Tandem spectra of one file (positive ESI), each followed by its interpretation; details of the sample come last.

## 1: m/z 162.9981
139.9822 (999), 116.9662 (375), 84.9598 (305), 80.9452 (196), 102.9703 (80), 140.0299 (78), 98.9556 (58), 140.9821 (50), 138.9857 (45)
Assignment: Likely inorganic or metal-containing ion. Eluted at 173 s.

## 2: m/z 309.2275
59.0496 (999, C3H7O+), 293.1018 (731), 117.0910 (229, C6H13O2+), 57.0340 (68, C3H5O+), 286.9221 (67), 175.1340 (41), 153.0214 (34), 301.8448 (32), 190.0620 (30), 249.9223 (28), 239.2065 (27), 146.1411 (26)
Assignment: Ion C15H33O6+, likely [M+H]+ of C15H32O6; structure open. This scan alone may not settle the call. Eluted at 174 s.
Ranked candidates for C15H32O6 [M+H]+: PPG (5), CC(O)COC(C)COC(C)COC(C)COC(C)CO, p=0.26 | CC(O)COCC(C)OC(C)COCC(C)OC(C)CO, p=0.07 | CC(O)COC(C)COCC(C)OCC(C)OCC(C)O, p=0.03 | OCCCOCCCOCCCOCCCOCCCO, p=0.03 | none of these, p=0.61

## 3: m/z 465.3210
109.1013 (999, C8H13+), 99.0805 (431, C6H11O+), 429.2974 (358), 81.0700 (330, C6H9+), 67.0545 (75, C5H7+), 331.2272 (71, C21H31O3+), 95.0853 (55, C7H11+), 302.1484 (50), 323.9985 (48), 93.0700 (42, C7H9+), 69.0701 (42, C5H9+), 304.3208 (39), 214.7938 (38), 372.8280 (38), 53.9312 (34), 62.9797 (32)
Assignment: Tentatively Ecdysone, CC(C(O)CCC(C)(C)O)C1CCC2(O)C3=CC(=O)C4CC(O)C(O)CC4(C)C3CCC12C or a related isomer (C27H44O6, [M+H]+). Likely class: Steroids and steroid derivatives. Eluted at 174 s.
Ranked candidates for C27H44O6 [M+H]+: Ecdysone, CC(C(O)CCC(C)(C)O)C1CCC2(O)C3=CC(=O)C4CC(O)C(O)CC4(C)C3CCC12C, p=0.29 | CC(C)(O)CCC(O)C(C)(O)C1CCC2C3=CC(=O)C4CC(O)C(O)CC4(C)C3CCC21C, p=0.19 | 2-Deoxy-20-hydroxyecdysone, CC(C)(O)CCC(O)C(C)(O)C1CCC2(O)C3=CC(=O)C4CC(O)CCC4(C)C3CCC12C, p=0.05 | Ponasterone A, CC(C)CCC(O)C(C)(O)C1CCC2(O)C3=CC(=O)C4CC(O)C(O)CC4(C)C3CCC12C, p=0.04 | none of these, p=0.43

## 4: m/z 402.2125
241.0862 (999), 111.0805 (757, C7H11O+), 223.0973 (122, C12H15O4+), 137.0236 (110, C7H5O3+), 131.0493 (107, C9H7O+), 81.0701 (70, C6H9+), 205.0855 (68, C12H13O3+), 163.0753 (64, C10H11O2+), 73.8771 (52), 88.0663 (49), 87.0274 (49)
Assignment: Ion C19H32NO8+, likely [M+NH4]+ of C19H28O8; structure open. Likely class: Carboxylic acids and derivatives. Eluted at 175 s.
Ranked candidates for C19H28O8 [M+NH4]+: CCCC(=O)OC(C=CC(OC)C(O)C1CC=CC(=O)O1)C(C)OC(C)=O (in silico), p=0.17 | CCCC(=O)OC(C)C(C=CC(OC)C(O)C1CC=CC(=O)O1)OC(C)=O (in silico), p=0.03 | none of these, p=0.80

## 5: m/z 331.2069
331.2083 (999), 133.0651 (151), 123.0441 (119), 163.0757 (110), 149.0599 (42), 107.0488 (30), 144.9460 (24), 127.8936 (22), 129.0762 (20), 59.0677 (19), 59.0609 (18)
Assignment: By mass alone: 123.0441 C7H7O2+, 59.0609 C2H7N2+. Eluted at 176 s.

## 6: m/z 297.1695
111.0805 (999, C7H11O+), 232.9281 (324), 81.0700 (319, C6H9+), 79.0545 (282, C6H7+), 250.9389 (272), 220.1464 (221, C14H20O2+•), 97.0286 (211, C5H5O2+), 279.1598 (136, C16H23O4+), 95.0495 (133, C6H7O+), 69.0703 (75, C5H9+), 109.0649 (70, C7H9O+), 145.0648 (69, C10H9O+), 84.9600 (68), 131.0858 (63, C10H11+), 214.9174 (62), 117.0698 (59, C9H9+), 191.1069 (58, C12H15O2+), 163.0759 (52, C10H11O2+), 123.0807 (52, C8H11O+), 233.1564 (51), 205.1227 (51, C13H17O2+), 205.0865 (51), 145.1018 (50, C11H13+), 93.0701 (43, C7H9+), 165.0913 (43, C10H13O2+), 175.0758 (42), 135.0806 (42, C9H11O+), 151.0761 (40)
Assignment: Ion formula probably C16H25O5+. Eluted at 177 s.

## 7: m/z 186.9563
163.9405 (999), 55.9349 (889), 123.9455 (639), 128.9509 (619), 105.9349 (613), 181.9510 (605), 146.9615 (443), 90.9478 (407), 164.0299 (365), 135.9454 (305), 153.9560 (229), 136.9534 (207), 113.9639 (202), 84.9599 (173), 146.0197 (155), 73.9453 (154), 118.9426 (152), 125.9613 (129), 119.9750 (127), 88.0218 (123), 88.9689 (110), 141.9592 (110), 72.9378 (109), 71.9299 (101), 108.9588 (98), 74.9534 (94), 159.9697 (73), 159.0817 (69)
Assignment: Likely inorganic or metal-containing ion. Eluted at 178 s.

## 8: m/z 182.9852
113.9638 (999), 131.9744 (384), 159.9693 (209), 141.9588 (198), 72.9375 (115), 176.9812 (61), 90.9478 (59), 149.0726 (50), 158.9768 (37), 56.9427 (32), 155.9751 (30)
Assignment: Likely inorganic or metal-containing ion. Eluted at 178 s.

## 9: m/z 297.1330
111.0806 (999, C7H11O+), 220.1458 (381), 232.9285 (355), 81.0701 (347, C6H9+), 79.0545 (257, C6H7+), 250.9394 (212), 279.1594 (184), 97.0287 (140, C5H5O2+), 95.0494 (140, C6H7O+), 69.0703 (133, C5H9+), 233.1551 (130), 117.0699 (119, C9H9+), 205.0872 (99), 163.0767 (98), 165.0917 (76, C10H13O2+), 123.0808 (74, C8H11O+), 205.1231 (70, C13H17O2+), 135.0802 (68, C9H11O+), 145.0649 (61, C10H9O+), 93.0702 (55, C7H9+), 109.0647 (55, C7H9O+), 159.0807 (55, C11H11O+), 84.9601 (54), 131.0857 (48, C10H11+), 95.0855 (44, C7H11+), 107.0858 (43, C8H11+), 71.0495 (43, C4H7O+), 191.1068 (43, C12H15O2+)
Assignment: Ion formula probably C15H21O6+. Eluted at 180 s.

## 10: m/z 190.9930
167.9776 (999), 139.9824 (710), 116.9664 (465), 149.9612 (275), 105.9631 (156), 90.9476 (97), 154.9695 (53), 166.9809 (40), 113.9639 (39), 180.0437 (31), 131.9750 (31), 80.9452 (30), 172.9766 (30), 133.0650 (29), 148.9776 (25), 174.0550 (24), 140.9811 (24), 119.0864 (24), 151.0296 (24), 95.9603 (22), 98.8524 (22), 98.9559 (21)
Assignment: Likely inorganic or metal-containing ion. Eluted at 181 s.

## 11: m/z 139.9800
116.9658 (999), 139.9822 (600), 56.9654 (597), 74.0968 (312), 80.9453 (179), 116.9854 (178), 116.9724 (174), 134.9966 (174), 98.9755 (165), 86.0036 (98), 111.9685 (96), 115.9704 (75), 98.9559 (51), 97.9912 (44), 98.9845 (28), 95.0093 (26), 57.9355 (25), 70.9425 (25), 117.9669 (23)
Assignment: Likely inorganic or metal-containing ion. Eluted at 183 s.

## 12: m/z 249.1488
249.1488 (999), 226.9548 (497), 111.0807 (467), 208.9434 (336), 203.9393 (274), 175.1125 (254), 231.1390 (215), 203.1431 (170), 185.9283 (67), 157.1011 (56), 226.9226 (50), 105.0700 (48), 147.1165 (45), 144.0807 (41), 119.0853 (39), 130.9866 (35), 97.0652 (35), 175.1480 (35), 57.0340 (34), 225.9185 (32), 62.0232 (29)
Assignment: Ion C15H21O3+, likely [M+H]+ of C15H20O3; structure open. Eluted at 184 s.

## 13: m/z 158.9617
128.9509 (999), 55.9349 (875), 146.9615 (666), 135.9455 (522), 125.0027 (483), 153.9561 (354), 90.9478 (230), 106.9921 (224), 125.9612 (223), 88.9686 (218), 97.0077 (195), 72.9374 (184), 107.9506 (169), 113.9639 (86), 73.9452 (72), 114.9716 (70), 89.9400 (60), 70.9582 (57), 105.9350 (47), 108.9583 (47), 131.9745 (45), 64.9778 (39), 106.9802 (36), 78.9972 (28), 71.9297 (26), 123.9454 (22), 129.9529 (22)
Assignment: Likely inorganic or metal-containing ion. Eluted at 185 s.

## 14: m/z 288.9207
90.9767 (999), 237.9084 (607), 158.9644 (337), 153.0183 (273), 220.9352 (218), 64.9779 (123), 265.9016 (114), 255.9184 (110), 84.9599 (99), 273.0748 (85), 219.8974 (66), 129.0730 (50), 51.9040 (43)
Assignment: Likely inorganic or metal-containing ion. Eluted at 185 s.

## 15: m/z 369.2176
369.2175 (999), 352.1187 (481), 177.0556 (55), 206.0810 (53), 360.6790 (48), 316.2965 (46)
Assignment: Ion formula probably C22H29N2O3+. Eluted at 186 s.

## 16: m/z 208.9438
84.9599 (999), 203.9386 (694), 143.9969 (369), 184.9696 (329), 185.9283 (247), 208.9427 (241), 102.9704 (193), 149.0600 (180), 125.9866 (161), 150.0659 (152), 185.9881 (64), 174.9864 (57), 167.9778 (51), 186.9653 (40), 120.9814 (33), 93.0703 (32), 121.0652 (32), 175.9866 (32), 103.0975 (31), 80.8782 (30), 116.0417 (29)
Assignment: Likely inorganic or metal-containing ion. Eluted at 187 s.

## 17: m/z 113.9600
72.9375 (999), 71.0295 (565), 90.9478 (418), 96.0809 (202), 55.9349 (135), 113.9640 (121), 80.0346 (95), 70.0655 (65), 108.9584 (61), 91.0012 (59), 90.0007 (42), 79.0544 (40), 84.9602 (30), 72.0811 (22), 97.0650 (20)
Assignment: No annotation. Eluted at 190 s.

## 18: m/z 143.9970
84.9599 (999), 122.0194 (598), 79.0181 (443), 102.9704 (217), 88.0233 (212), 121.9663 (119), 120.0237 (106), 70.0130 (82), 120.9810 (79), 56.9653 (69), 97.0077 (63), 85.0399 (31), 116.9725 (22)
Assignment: Likely inorganic or metal-containing ion. This scan alone may not settle the call. Eluted at 191 s.

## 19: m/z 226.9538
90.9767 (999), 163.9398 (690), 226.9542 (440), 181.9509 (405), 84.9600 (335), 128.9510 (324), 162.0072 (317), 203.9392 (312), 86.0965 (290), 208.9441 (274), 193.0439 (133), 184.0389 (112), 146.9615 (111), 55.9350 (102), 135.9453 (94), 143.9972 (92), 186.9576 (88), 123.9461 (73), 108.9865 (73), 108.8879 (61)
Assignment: Likely inorganic or metal-containing ion. Eluted at 192 s.

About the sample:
Instrument: Q-Exactive plus
Preparation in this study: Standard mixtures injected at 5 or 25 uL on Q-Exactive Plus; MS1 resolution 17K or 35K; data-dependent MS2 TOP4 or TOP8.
Sample metadata: dose: concentration level 2; material: NIH standard mixture; method: MS1 resolution 17K, TOP8; run type: standard
Title: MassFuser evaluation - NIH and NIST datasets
